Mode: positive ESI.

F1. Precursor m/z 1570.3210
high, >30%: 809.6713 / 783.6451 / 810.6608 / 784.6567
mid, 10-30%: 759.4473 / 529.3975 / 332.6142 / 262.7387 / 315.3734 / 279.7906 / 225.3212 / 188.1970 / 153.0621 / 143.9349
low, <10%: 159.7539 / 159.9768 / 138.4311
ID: Ion formula probably C100H177O12+. Another ion of the same compound would help confirm this. Some main peaks are unassigned, so the spectrum may be mixed. RT 23.8 min. Collision energy 30.

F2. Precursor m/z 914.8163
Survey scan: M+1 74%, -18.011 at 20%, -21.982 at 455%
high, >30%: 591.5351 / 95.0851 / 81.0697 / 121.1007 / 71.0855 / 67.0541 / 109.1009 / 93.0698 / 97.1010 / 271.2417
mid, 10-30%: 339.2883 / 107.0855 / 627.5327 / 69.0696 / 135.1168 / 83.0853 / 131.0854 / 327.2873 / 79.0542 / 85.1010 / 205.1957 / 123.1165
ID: Ion formula probably C58H108NO6+. RT 26.3 min. Collision energy 30.
Peak formulas, by exact mass: 67.0541 C5H7+; 69.0696 C5H9+; 71.0855 C5H11+; 79.0542 C6H7+; 81.0697 C6H9+; 83.0853 C6H11+; 85.1010 C6H13+; 93.0698 C7H9+; 95.0851 C7H11+; 97.1010 C7H13+; 107.0855 C8H11+; 109.1009 C8H13+; 121.1007 C9H13+; 123.1165 C9H15+; 131.0854 C10H11+; 135.1168 C10H15+; 271.2417 C20H31+; 339.2883 C21H39O3+; 591.5351 C38H71O4+; 627.5327 C41H71O4+

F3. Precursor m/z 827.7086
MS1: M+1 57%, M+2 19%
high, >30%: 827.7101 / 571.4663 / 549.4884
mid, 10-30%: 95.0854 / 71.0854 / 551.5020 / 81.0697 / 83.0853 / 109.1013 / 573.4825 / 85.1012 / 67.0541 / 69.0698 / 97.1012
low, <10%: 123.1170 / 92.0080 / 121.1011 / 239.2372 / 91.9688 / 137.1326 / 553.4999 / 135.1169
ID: Ion formula C51H96NaO6+; adduct and structure open. Likely class: Glycerolipids. RT 25.6 min. Collision energy 30.
Peak formulas, by exact mass: 67.0541 C5H7+; 69.0698 C5H9+; 71.0854 C5H11+; 81.0697 C6H9+; 83.0853 C6H11+; 85.1012 C6H13+; 95.0854 C7H11+; 97.1012 C7H13+; 109.1013 C8H13+; 121.1011 C9H13+; 123.1170 C9H15+; 135.1169 C10H15+; 137.1326 C10H17+; 239.2372 C16H31O+; 549.4884 C35H65O4+; 551.5020 C35H67O4+; 573.4825 C35H66NaO4+; 827.7101 C51H96NaO6+ (precursor)

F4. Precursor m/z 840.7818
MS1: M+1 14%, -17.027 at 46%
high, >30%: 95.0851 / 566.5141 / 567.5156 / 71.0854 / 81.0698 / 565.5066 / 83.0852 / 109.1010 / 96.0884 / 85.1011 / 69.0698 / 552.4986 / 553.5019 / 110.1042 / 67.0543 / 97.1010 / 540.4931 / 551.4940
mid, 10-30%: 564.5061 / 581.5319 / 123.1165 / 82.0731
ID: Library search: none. No formula scored well. Low-mass fragments fit 123.1165 C9H15+, 109.1010 C8H13+, 97.1010 C7H13+, 95.0851 C7H11+, 85.1011 C6H13+, 83.0852 C6H11+, 81.0698 C6H9+, 71.0854 C5H11+, 69.0698 C5H9+, 67.0543 C5H7+. RT 25.9 min. Collision energy 30.

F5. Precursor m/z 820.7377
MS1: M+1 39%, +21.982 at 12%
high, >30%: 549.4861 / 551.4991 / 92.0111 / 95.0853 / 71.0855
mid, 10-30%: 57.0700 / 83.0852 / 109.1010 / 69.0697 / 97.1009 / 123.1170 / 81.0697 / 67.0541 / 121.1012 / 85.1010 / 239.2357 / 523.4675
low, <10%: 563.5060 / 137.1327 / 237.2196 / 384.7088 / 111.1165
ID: Ion formula probably C51H98NO6+. RT 26.1 min. Collision energy 30.
Peak formulas, by exact mass: 57.0700 C4H9+; 67.0541 C5H7+; 69.0697 C5H9+; 71.0855 C5H11+; 81.0697 C6H9+; 83.0852 C6H11+; 85.1010 C6H13+; 95.0853 C7H11+; 97.1009 C7H13+; 109.1010 C8H13+; 111.1165 C8H15+; 121.1012 C9H13+; 123.1170 C9H15+; 137.1327 C10H17+; 239.2357 C16H31O+; 549.4861 C35H65O4+

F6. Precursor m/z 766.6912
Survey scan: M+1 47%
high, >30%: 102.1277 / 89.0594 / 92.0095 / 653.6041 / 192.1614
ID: Ion formula probably C47H92NO6+. RT 26.7 min. Collision energy 30.
Peak formulas, by exact mass: 653.6041 C41H81O5+

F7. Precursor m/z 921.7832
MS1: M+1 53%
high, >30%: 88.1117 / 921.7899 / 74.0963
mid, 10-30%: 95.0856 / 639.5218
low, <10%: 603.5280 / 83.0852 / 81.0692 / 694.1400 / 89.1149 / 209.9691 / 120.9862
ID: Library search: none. No formula scored well. Low-mass fragments fit 95.0856 C7H11+, 88.1117 C5H14N+, 83.0852 C6H11+, 81.0692 C6H9+, 74.0963 C4H12N+. RT 26.5 min. Collision energy 30.

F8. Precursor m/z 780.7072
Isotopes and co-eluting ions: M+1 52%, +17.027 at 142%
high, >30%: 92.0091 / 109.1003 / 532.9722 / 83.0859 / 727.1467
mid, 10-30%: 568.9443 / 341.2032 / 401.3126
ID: Ion formula probably C48H94NO6+. RT 26.7 min. Collision energy 30.

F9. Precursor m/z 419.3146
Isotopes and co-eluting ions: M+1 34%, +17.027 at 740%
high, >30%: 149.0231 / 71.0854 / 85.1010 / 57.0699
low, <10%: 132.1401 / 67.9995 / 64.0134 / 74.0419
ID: C26H43O4+; most likely C26H42O4 as [M+H]+. No structure assigned. RT 24.6 min. Collision energy 30.
Peak formulas, by exact mass: 57.0699 C4H9+; 71.0854 C5H11+; 85.1010 C6H13+; 149.0231 C8H5O3+
Structure candidates for C26H42O4 [M+H]+, most likely first: Diisononyl phthalate, CC(C)CCCCCCOC(=O)c1ccccc1C(=O)OCCCCCCC(C)C, p=0.30; Bis(3,5,5-trimethylhexyl) phthalate, CC(CCOC(=O)c1ccccc1C(=O)OCCC(C)CC(C)(C)C)CC(C)(C)C, p=0.05; bis(2,4-dimethylheptyl) benzene-1,2-dicarboxylate, CCCC(C)CC(C)COC(=O)c1ccccc1C(=O)OCC(C)CC(C)CCC, p=0.03; none of these, p=0.62

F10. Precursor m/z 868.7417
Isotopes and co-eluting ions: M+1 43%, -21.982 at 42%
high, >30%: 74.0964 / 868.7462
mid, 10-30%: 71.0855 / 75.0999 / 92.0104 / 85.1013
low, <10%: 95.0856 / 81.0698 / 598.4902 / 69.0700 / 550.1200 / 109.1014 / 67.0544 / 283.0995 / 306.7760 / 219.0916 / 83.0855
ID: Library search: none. No formula scored well. Low-mass fragments fit 95.0856 C7H11+, 85.1013 C6H13+, 81.0698 C6H9+, 74.0964 C4H12N+, 71.0855 C5H11+, 69.0700 C5H9+. RT 26.0 min. Collision energy 30.

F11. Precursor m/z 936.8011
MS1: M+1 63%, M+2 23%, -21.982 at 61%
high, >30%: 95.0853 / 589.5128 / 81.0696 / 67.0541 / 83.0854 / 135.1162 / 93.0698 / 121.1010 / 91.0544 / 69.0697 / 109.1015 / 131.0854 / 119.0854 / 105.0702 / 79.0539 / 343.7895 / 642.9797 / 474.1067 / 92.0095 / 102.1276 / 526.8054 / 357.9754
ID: Ion formula probably C60H106NO6+. RT 25.0 min. Collision energy 30.
Peak formulas, by exact mass: 67.0541 C5H7+; 69.0697 C5H9+; 79.0539 C6H7+; 81.0696 C6H9+; 83.0854 C6H11+; 91.0544 C7H7+; 93.0698 C7H9+; 95.0853 C7H11+; 105.0702 C8H9+; 109.1015 C8H13+; 119.0854 C9H11+; 121.1010 C9H13+; 131.0854 C10H11+; 135.1162 C10H15+

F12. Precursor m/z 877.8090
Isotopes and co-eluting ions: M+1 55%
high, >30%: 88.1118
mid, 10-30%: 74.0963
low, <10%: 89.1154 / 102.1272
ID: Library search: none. No formula scored well. Low-mass fragments fit 88.1118 C5H14N+, 74.0963 C4H12N+. RT 24.7 min. Collision energy 30.

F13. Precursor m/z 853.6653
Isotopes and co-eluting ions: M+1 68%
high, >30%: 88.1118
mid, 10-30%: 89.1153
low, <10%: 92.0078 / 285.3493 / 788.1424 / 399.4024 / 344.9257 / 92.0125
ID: Ion formula probably C52H94KO6+. Another ion of the same compound would help confirm this. Some main peaks are unassigned, so the spectrum may be mixed. RT 24.5 min. Collision energy 30.

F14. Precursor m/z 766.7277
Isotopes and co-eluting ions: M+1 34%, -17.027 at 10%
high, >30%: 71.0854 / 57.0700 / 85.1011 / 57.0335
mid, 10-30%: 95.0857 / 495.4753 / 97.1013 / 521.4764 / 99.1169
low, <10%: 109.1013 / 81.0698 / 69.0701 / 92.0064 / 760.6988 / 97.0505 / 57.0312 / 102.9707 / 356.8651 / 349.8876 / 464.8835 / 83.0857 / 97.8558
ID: Ion formula probably C48H96NO5+. RT 25.7 min. Collision energy 30.
Peak formulas, by exact mass: 57.0335 C3H5O+; 57.0700 C4H9+; 69.0701 C5H9+; 71.0854 C5H11+; 81.0698 C6H9+; 83.0857 C6H11+; 85.1011 C6H13+; 95.0857 C7H11+; 97.1013 C7H13+; 99.1169 C7H15+; 109.1013 C8H13+; 495.4753 C32H63O3+

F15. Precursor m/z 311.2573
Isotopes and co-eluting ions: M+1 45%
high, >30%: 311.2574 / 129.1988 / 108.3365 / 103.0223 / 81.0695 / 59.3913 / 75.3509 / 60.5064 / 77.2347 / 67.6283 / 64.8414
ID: Ion formula C19H35O3+; adduct and structure open. A better scan would help confirm this. Some main peaks are unassigned, so the spectrum may be mixed. RT 24.1 min. Collision energy 30.

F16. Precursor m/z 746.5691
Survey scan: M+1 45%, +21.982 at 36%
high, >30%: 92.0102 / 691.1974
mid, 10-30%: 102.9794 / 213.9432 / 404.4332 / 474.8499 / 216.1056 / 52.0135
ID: Ion formula probably C41H81NO8P+. Some main peaks are unassigned, so the spectrum may be mixed. RT 23.8 min. Collision energy 30.

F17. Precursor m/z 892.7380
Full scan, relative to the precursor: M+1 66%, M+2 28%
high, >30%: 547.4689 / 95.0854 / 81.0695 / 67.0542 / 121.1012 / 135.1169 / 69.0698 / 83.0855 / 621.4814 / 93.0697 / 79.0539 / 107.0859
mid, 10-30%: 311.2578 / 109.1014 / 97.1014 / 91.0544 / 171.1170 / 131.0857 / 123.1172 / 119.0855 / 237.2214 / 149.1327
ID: Ion formula C57H98NO6+; adduct and structure open. RT 23.8 min. Collision energy 30.
Peak formulas, by exact mass: 67.0542 C5H7+; 69.0698 C5H9+; 79.0539 C6H7+; 81.0695 C6H9+; 83.0855 C6H11+; 91.0544 C7H7+; 93.0697 C7H9+; 95.0854 C7H11+; 97.1014 C7H13+; 107.0859 C8H11+; 109.1014 C8H13+; 119.0855 C9H11+; 121.1012 C9H13+; 123.1172 C9H15+; 131.0857 C10H11+; 135.1169 C10H15+; 149.1327 C11H17+; 171.1170 C13H15+; 237.2214 C16H29O+; 311.2578 C19H35O3+

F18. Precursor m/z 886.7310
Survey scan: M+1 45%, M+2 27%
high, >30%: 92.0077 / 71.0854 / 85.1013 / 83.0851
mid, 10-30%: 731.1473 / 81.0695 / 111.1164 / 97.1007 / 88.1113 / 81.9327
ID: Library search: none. No formula scored well. Low-mass fragments fit 111.1164 C8H15+, 97.1007 C7H13+, 85.1013 C6H13+, 83.0851 C6H11+, 81.0695 C6H9+, 71.0854 C5H11+. RT 26.7 min. Collision energy 30.

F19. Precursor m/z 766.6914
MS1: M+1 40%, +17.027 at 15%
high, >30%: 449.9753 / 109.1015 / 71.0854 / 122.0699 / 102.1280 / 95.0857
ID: Ion formula probably C47H92NO6+. A better scan would help confirm this. RT 24.8 min. Collision energy 30.
Peak formulas, by exact mass: 71.0854 C5H11+; 95.0857 C7H11+; 109.1015 C8H13+

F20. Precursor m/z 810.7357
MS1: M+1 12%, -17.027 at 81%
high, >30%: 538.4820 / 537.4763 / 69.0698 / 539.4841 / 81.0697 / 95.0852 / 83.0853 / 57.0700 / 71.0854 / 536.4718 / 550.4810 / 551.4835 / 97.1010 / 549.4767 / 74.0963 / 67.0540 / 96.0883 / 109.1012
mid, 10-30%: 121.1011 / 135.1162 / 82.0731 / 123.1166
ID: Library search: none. No formula scored well. Low-mass fragments fit 135.1162 C10H15+, 123.1166 C9H15+, 121.1011 C9H13+, 109.1012 C8H13+, 97.1010 C7H13+, 95.0852 C7H11+, 83.0853 C6H11+, 81.0697 C6H9+, 74.0963 C4H12N+, 71.0854 C5H11+, 69.0698 C5H9+, 67.0540 C5H7+, 57.0700 C4H9+. RT 24.5 min. Collision energy 30.

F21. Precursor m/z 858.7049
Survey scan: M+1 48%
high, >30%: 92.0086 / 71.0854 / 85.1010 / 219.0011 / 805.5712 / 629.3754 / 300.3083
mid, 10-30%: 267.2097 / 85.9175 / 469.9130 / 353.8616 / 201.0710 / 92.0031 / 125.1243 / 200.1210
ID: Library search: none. No formula scored well. Low-mass fragments fit 85.1010 C6H13+, 71.0854 C5H11+. RT 25.8 min. Collision energy 30.

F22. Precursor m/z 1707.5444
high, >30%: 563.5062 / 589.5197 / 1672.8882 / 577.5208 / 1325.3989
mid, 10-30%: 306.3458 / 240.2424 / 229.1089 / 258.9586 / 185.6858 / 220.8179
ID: Ion formula probably C108H204NO12+. Another ion of the same compound would help confirm this. Some main peaks are unassigned, so the spectrum may be mixed. RT 25.8 min. Collision energy 30.

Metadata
Sample origin: Mus musculus
MS platform: Thermo Q Exactive Orbitrap
Preparation in this study: Modified Folch extraction (methanol/chloroform/water 5:5:2) with internal standards; UHPLC on Accucore C30 column, Q Exactive Orbitrap, positive mode, full MS 200-2000 m/z with data-dependent MS2.
Sample metadata: treatment: odd-chain fatty acid mix (FA 15:0, FA 17:0); genotype: wild type; dose: 100 uM; material: differentiated adipocytes (cultured cells); strain: 3T3-L1; time: 96 h
Title: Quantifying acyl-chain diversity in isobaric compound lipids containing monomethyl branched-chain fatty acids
